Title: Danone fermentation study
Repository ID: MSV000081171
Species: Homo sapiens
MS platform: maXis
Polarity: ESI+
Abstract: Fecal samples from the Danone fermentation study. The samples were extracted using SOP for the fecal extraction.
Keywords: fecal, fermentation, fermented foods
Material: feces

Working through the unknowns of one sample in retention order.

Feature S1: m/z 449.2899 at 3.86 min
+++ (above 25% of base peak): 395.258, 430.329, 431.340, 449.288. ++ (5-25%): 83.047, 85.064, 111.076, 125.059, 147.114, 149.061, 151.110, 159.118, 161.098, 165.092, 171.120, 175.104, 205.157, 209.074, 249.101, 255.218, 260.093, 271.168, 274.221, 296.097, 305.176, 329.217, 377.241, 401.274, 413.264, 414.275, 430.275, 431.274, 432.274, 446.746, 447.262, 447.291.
Best ion formula, uncertain: C26H41O6+.

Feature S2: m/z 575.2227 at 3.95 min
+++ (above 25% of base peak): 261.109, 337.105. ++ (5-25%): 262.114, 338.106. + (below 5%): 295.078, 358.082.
Best ion formula, uncertain: C31H36NaO9+. (p = 0.60).
Fragment ions: 261.109: C13H18NaO4+ | 337.105: C20H17O5+

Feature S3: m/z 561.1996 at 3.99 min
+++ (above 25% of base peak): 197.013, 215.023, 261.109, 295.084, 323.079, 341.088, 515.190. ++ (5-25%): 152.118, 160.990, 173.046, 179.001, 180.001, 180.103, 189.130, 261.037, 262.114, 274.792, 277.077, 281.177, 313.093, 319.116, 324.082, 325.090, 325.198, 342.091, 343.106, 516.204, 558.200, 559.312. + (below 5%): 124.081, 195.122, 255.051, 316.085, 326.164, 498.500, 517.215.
Best ion formula, uncertain: C29H29F4N2O5+. This scan alone may not settle the call. (p = 0.74).
Fragment ions: 180.103: C7H15FNO3+ | 195.122: C8H19O5+ | 261.037: C11H8F3O4+ | 261.109: C13H16F3O2+ | 277.077: C17H10FN2O+ | 313.093: C12H15F4NO4+• | 319.116: C12H19F4O5+ | 341.088: C19H12F3N2O+ | 343.106: C16H15F4N2O2+ | 515.190: C28H28F3NO5+•

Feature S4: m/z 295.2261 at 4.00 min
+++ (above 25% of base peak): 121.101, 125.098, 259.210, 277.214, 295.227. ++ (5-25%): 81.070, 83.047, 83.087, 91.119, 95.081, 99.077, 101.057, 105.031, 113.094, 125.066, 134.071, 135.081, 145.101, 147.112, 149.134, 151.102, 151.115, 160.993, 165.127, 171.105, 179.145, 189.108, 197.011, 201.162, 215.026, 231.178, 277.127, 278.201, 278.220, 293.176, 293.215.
The ion is C18H31O3+. This scan alone may not settle the call.

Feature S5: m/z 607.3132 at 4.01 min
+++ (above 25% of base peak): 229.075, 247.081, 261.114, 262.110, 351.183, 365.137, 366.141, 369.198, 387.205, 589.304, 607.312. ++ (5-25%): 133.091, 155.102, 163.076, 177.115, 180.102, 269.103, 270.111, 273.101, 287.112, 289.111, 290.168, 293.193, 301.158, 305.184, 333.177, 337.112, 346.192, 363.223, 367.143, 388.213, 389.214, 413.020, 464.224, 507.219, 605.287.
Likely formula C33H42N4O7 ([M+H]+, ion C33H43N4O7+). Likely class: Tetrapyrroles and derivatives. This scan alone may not settle the call. (p = 0.89).
Fragment ions: 163.076: C10H11O2+ | 180.102: C10H14NO2+ | 229.075: C16H9N2+ | 261.114: C18H15NO+• | 262.110: C17H14N2O+• | 269.103: C14H13N4O2+ | 270.111: C16H16NO3+ | 273.101: C18H13N2O+ | 287.112: C13H19O7+ | 301.158: C22H21O+ | 346.192: C24H26O2+• | 351.183: C22H25NO3+• | 363.223: C15H31N4O6+ | 365.137: C22H21O5+ | 366.141: C17H22N2O7+• | 387.205: C25H27N2O2+ | 388.213: C25H28N2O2+• | 389.214: C17H31N3O7+• | 607.312: C33H43N4O7+ precursor

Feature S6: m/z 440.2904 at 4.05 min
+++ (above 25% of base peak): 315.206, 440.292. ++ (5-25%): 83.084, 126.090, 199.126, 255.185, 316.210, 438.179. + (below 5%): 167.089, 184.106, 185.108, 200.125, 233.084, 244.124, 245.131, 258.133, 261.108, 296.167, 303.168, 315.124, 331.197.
Likely formula C26H37N3O3 ([M+H]+, ion C26H38N3O3+). This scan alone may not settle the call. (p = 0.74).
Fragment ions: 83.084: C6H11+ | 126.090: C7H12NO+ | 255.185: C17H23N2+ | 315.206: C19H27N2O2+

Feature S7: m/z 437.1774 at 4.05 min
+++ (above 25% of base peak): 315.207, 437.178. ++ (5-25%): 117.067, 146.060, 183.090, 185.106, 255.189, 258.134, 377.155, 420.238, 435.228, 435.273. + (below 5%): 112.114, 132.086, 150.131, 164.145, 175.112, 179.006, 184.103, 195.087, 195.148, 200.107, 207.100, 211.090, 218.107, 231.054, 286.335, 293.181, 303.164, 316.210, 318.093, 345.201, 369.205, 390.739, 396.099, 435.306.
Best ion formula, uncertain: C20H30NaO9+. This scan alone may not settle the call. Much of the strong signal is not assigned to this ion.

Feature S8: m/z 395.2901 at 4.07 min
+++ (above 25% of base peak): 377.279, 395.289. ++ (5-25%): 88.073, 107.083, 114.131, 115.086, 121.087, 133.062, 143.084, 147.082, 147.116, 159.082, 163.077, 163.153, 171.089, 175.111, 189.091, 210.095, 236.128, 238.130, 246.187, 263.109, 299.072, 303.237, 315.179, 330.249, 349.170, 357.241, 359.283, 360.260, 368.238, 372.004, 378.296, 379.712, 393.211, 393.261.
Best ion formula, uncertain: C22H39N2O4+. (p = 0.81).
Fragment ions: 115.086: C5H11N2O+ | 143.084: C11H11+ | 147.116: C11H15+ | 175.111: C12H15O+ | 189.091: C12H13O2+ | 236.128: C13H18NO3+ | 377.279: C22H37N2O3+ (loss of H2O) | 395.289: C22H39N2O4+ precursor

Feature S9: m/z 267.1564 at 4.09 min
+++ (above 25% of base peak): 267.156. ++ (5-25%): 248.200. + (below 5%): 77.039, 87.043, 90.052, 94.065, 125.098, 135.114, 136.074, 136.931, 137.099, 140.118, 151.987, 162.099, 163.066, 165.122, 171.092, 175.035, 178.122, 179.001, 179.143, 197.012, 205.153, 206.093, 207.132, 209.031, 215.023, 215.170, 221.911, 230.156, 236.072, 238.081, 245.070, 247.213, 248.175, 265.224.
Neutral losses: C5H8O4 to 135.114. Fragments with one fitting formula: 140.118 C7H14N3+.

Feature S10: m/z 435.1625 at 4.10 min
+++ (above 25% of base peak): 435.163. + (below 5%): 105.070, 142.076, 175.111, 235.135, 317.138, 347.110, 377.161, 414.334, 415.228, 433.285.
Best ion formula, uncertain: C20H28NaO9+. This scan alone may not settle the call.

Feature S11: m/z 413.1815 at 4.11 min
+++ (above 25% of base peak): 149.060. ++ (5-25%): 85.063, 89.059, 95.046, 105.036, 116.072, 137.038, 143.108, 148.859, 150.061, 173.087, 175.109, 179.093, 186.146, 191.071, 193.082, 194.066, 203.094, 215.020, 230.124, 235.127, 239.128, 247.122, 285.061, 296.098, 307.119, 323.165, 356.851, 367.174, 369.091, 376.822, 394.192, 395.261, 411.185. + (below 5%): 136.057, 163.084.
Best ion formula, uncertain: C21H25N4O5+. (p = 0.80).
Fragment ions: 149.060: C9H9O2+ | 193.082: C6H13N2O5+ | 203.094: C12H13NO2+• | 235.127: C9H19N2O5+ | 247.122: C17H15N2+ | 285.061: C13H9N4O4+ | 307.119: C17H15N4O2+

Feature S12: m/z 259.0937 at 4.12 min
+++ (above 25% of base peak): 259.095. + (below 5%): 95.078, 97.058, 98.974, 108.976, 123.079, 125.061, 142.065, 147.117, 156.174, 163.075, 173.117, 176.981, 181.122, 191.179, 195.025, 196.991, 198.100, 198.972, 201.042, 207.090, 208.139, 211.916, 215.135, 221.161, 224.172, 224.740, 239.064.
Best ion formula, uncertain: C13H16NaO4+. This scan alone may not settle the call.

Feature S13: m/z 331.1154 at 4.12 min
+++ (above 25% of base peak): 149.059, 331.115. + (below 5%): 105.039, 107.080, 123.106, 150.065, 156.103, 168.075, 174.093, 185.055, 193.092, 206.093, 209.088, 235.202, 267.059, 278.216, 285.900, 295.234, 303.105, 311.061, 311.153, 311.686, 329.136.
Best ion formula, uncertain: C16H20NaO6+. (p = 0.83).
Fragment ions: 149.059: C9H9O2+ | 331.115: C16H20NaO6+ precursor

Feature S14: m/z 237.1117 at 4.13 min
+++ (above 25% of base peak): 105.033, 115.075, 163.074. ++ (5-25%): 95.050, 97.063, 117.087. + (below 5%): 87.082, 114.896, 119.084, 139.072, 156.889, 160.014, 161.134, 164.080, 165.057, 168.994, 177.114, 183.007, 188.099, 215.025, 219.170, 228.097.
Likely formula C13H16O4 ([M+H]+, ion C13H17O4+). Likely class: Benzene and substituted derivatives. This scan alone may not settle the call. (p = 0.93).
Structure candidates for C13H16O4 [M+H]+, most likely first: 3-propanoyloxypropyl benzoate, CCC(=O)OCCCOC(=O)c1ccccc1 (0.10) | CC(=O)COCC(C)OC(=O)c1ccccc1 (in silico) (0.05) | something else (0.85)
Fragment ions: 95.050: C6H7O+ | 105.033: C7H5O+ | 115.075: C6H11O2+ | 163.074: C10H11O2+ (loss of C3H6O2)

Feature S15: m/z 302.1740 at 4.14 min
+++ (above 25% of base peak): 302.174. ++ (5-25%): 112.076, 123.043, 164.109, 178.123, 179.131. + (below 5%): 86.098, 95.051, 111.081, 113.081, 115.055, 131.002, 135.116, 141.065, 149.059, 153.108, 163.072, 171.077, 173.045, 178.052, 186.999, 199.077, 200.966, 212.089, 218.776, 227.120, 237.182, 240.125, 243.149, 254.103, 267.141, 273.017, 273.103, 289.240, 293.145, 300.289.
Best ion formula, uncertain: C18H24NO3+. This scan alone may not settle the call.

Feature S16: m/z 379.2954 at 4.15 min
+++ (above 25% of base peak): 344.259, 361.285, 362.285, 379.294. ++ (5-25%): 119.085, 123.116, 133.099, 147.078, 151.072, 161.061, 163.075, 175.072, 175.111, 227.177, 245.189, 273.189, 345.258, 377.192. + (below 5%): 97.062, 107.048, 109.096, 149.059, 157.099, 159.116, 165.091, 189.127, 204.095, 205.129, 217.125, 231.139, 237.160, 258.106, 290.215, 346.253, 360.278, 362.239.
The ion is C22H39N2O3+. This scan alone may not settle the call. (p = 0.92).
Fragment ions: 119.085: C9H11+ | 123.116: C9H15+ | 163.075: C10H11O2+ | 175.111: C12H15O+ | 189.127: C13H17O+ | 245.189: C17H25O+ | 361.285: C22H37N2O2+ (loss of H2O) | 379.294: C22H39N2O3+ precursor
